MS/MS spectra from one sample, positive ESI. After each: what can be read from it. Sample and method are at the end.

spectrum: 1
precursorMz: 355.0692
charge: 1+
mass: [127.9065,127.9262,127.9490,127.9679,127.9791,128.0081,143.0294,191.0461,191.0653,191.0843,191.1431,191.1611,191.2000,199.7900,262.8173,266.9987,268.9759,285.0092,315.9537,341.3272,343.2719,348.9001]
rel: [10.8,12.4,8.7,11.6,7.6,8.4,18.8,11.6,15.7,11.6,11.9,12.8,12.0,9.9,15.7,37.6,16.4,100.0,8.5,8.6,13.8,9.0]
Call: Likely siloxane background ion. This scan alone may not settle the call. Retention 0.3 min.

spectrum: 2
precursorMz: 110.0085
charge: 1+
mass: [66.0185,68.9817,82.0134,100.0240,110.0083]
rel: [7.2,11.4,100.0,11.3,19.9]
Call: Reads as magnesium adduct ion (MgC3H4NO2+). Retention 0.8 min.

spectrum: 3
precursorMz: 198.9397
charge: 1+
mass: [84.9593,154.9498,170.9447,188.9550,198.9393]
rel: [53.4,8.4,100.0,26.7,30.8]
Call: Likely inorganic or metal-containing ion. Retention 0.8 min.

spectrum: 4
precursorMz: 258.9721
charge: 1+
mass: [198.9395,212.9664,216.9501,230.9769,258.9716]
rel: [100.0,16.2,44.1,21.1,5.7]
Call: Likely inorganic or metal-containing ion. Retention 0.8 min.

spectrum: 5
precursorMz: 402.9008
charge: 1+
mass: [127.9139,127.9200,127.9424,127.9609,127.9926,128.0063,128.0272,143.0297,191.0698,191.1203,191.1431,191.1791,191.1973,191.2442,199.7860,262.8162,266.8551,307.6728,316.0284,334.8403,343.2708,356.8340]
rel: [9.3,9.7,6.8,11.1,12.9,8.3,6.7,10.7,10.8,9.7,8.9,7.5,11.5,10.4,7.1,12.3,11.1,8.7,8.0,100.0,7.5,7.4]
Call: Likely inorganic or metal-containing ion. This scan alone may not settle the call. Retention 0.9 min.

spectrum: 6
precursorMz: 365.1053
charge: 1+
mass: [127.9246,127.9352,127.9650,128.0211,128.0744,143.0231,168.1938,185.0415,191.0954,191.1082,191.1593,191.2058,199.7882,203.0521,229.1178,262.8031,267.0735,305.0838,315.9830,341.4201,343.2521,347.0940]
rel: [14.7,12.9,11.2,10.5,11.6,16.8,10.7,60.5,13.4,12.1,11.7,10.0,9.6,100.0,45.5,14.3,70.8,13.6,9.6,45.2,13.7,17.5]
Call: Tentative composition C12H22NaO11+. Retention 1.0 min.

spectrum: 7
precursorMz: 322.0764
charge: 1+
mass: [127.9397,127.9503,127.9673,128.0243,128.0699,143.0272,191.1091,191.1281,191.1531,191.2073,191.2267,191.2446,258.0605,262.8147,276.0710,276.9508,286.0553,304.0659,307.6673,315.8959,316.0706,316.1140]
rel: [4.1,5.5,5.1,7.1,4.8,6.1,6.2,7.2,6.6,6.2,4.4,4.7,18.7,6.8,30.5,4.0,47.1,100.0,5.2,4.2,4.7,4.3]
ion: [null,null,null,null,"C6H10NO2+",null,null,null,null,null,null,null,"C10H12NO7+ loss of CH2O2 + H2O",null,"C10H14NO8+ loss of CH2O2",null,"C11H12NO8+ loss of 2 H2O","C11H14NO9+ loss of H2O",null,null,null,null]
Call: Tentative composition C11H16NO10+. Another ion of the same compound would help confirm this. Retention 1.1 min.

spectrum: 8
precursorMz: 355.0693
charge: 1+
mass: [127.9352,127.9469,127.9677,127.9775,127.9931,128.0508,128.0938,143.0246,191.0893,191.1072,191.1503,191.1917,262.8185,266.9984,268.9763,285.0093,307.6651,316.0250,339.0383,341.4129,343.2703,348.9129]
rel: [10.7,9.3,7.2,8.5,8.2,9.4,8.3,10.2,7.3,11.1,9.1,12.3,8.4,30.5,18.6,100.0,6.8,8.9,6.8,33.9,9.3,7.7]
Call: Likely siloxane background ion. This scan alone may not settle the call. Retention 1.3 min.

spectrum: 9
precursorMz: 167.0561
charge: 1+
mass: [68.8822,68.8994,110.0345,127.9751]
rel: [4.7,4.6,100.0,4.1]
ion: [null,null,"C4H4N3O+ loss of C2H3NO",null]
Call: Ion C6H7N4O2+, likely [M+H]+ of C6H6N4O2; structure open. This scan alone may not settle the call. Retention 2.0 min.
Candidates for C6H6N4O2 [M+H]+, with the chance of each: 31% 1-Methylxanthine, Cn1c(=O)[nH]c2nc[nH]c2c1=O; 11% 5-hydroxy-4,7-dihydro-1H-imidazo[4,5-e][1,4]diazepin-8-one, O=C1NC=C(O)Nc2nc[nH]c21; 10% 2,4-dihydro-1H-pyrimido[2,1-c][1,2,4]triazine-3,6-dione, O=C1Cn2c(nccc2=O)NN1; 48% something else

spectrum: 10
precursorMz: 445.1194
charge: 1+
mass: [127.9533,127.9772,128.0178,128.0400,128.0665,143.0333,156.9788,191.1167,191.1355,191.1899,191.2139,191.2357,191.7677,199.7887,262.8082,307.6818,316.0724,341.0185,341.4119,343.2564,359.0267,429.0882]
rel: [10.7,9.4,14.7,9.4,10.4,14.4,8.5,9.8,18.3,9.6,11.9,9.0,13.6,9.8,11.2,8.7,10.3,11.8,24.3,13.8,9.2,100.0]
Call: Likely siloxane background ion. This scan alone may not settle the call. Retention 2.0 min.

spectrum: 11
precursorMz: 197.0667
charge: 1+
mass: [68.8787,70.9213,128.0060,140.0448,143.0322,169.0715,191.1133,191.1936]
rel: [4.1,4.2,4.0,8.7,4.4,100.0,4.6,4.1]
ion: [null,null,null,"C5H6N3O2+ loss of C2H3NO",null,"C6H9N4O2+ loss of CO",null,null]
Call: [M+H]+ of C7H8N4O3; best candidate, uncertain: 1,3-dimethyluric acid, Cn1c(=O)c2[nH]c(=O)[nH]c2n(C)c1=O. Retention 2.5 min.
Candidates for C7H8N4O3 [M+H]+, with the chance of each: 56% 1,3-dimethyluric acid, Cn1c(=O)c2[nH]c(=O)[nH]c2n(C)c1=O; 8% 1,9-dimethyluric acid, Cn1c(=O)[nH]c2c([nH]c(=O)n2C)c1=O; 6% 6,8-dihydroxy-3,7-dimethylpurin-2-one, Cn1c(=O)[nH]c(=O)c2c1[nH]c(=O)n2C; 30% something else

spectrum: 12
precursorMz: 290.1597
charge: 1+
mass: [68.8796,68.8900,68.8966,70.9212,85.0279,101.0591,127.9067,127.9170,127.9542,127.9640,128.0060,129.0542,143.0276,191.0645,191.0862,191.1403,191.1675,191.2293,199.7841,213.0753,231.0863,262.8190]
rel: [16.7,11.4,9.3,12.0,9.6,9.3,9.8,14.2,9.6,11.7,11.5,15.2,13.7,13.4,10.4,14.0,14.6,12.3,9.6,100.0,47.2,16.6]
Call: Composition C13H24NO6+; not identified further. Some main peaks are unassigned, so the spectrum may be mixed. Retention 2.6 min.

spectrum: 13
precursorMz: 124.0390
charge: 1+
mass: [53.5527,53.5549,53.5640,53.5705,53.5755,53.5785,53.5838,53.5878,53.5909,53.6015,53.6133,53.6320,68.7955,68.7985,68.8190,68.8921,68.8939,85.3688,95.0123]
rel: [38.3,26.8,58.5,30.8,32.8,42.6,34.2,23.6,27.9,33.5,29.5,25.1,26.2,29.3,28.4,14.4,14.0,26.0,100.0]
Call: Composition C6H6NO2+; not identified further. Some main peaks are unassigned, so the spectrum may be mixed. Retention 2.7 min.

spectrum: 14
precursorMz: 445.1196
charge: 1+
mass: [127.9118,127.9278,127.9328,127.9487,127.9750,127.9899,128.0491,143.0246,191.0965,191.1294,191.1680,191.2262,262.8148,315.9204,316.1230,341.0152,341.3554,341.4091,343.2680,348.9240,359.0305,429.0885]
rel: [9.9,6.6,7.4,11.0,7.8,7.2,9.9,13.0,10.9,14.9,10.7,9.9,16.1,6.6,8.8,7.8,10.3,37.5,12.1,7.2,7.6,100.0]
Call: Likely siloxane background ion. This scan alone may not settle the call. Retention 2.9 min.

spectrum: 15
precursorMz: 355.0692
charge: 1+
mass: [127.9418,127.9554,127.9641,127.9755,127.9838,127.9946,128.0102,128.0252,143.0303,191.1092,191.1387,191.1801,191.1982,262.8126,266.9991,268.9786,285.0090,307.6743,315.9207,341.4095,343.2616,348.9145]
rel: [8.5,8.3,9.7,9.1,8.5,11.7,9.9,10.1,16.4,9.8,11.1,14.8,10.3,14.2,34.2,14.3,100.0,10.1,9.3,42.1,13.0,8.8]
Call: Likely siloxane background ion. This scan alone may not settle the call. Retention 2.9 min.

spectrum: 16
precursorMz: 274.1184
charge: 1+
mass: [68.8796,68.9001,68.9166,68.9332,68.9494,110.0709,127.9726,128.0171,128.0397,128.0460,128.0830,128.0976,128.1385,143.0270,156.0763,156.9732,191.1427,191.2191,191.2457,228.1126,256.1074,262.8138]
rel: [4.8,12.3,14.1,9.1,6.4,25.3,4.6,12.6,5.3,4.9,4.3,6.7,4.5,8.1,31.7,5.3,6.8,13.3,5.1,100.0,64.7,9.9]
ion: [null,null,null,null,null,"C5H8N3+",null,null,null,"C4H6N3O2+",null,null,null,null,"C6H10N3O2+",null,null,null,null,"C13H14N3O+ loss of CH2O2","C14H14N3O2+ loss of H2O",null]
Call: Ion C14H16N3O3+, likely [M+H]+ of C14H15N3O3; structure open. This scan alone may not settle the call. Retention 3.3 min.

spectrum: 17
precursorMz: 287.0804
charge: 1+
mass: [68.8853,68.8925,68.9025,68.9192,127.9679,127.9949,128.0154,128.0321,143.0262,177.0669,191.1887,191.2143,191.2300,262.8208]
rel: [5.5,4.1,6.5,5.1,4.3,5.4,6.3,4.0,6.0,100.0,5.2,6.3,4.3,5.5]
ion: [null,null,null,null,null,null,null,null,null,"C7H14O3P+",null,null,null,null]
Call: Ion C9H21O6P2+, likely [M+H]+ of C9H20O6P2; structure open. Retention 3.4 min.
Candidates for C9H20O6P2 [M+H]+, with the chance of each: 38% CCC1(COP(C)(=O)OC)COP(C)(=O)OC1; 62% something else

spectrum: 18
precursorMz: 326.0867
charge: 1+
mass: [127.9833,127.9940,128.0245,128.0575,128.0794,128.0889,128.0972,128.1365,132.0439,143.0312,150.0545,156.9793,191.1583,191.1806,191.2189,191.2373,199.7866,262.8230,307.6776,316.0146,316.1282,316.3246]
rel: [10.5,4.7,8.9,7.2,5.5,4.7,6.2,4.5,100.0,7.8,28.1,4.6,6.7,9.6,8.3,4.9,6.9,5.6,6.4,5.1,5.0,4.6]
ion: [null,null,null,null,null,null,null,null,"C8H6NO+",null,"C8H8NO2+",null,null,null,null,null,null,null,null,null,null,null]
Call: Tentative composition C14H16NO8+. Retention 3.9 min.

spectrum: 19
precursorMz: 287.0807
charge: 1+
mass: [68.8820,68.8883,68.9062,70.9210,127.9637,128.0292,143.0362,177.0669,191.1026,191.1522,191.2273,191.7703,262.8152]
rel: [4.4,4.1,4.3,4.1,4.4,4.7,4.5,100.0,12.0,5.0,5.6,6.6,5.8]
ion: [null,null,null,null,null,null,null,"C7H14O3P+",null,null,null,null,null]
Call: [M+H]+ of C9H20O6P2; best candidate, uncertain: CCC1(COP(C)(=O)OC)COP(C)(=O)OC1. Retention 4.2 min.
Candidates for C9H20O6P2 [M+H]+, with the chance of each: 51% CCC1(COP(C)(=O)OC)COP(C)(=O)OC1; 49% something else

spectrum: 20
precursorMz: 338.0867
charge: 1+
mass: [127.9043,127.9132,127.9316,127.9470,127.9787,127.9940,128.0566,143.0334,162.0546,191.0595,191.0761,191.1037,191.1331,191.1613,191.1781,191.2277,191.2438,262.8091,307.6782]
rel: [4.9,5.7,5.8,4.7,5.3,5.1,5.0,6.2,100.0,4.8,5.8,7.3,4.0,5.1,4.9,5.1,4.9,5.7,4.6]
ion: [null,null,null,null,null,null,null,null,"C9H8NO2+",null,null,null,null,null,null,null,null,null,null]
Call: Tentative composition C15H16NO8+. Retention 4.7 min.

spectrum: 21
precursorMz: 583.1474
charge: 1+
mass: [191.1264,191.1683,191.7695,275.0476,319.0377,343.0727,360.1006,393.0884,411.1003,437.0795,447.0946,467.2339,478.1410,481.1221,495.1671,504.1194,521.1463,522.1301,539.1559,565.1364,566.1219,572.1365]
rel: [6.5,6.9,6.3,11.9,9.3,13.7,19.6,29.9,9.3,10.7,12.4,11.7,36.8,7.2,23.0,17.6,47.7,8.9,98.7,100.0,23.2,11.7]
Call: Candidate ion formulas, none certain: C30H28KN2O8+ (87% of fragment height); C29H28ClN2O9+ (90% of fragment height). Top candidate: [M+K]+ of C30H28N2O8. Under C30H28KN2O8+: peaks explained: 566.1219 C30H25KNO8+, 565.1364 C30H26KN2O7+, 539.1559 C29H28KN2O6+, 522.1301 C29H25KNO6+, 521.1463 C29H26KN2O5+, 504.1194 C29H23KNO5+, 495.1671 C28H28KN2O4+, 478.1410 C28H25KNO4+, 447.0946 C22H20KN2O6+, 411.1003 C29H15O3+, 393.0884 C24H18KO3+, 360.1006 C25H14NO2+, 343.0727 C20H16KO3+. Neutral losses: H2O to 565.1364, CO2 to 539.1559. Retention 4.8 min.

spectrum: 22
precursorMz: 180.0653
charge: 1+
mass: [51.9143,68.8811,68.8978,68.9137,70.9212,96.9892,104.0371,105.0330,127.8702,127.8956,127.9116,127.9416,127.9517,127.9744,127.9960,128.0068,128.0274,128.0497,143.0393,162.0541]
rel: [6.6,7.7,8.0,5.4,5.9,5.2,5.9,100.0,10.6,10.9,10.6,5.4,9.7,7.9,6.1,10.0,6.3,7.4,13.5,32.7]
ion: [null,null,null,null,null,null,null,"C7H5O+ loss of C2H5NO2",null,null,null,null,null,null,null,null,null,null,null,"C9H8NO2+ loss of H2O"]
Call: Ion C9H10NO3+, likely [M+H]+ of C9H9NO3; structure open. This scan alone may not settle the call. Retention 5.0 min.
Candidates for C9H9NO3 [M+H]+, with the chance of each: 39% Hippuric acid, O=C(O)CNC(=O)c1ccccc1; 61% something else

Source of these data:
Species: Homo sapiens
Acquired on: LTQ Orbitrap
Material: urine
Method: positive ionization, DDA, LTQ Orbitrap
Time: 120 min
Treatment: bilberry (Vaccinium myrtillus) supplement
Title: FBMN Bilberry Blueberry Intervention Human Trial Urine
